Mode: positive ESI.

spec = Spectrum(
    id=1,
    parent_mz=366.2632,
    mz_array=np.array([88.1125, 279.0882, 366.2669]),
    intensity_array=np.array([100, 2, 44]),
    annotation=["C5H14N+", "", "precursor"]
)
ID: Tentative composition C21H36NO4+. A better scan would help confirm this. Retention time: 325 s.

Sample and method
Run type: pooled QC
Study: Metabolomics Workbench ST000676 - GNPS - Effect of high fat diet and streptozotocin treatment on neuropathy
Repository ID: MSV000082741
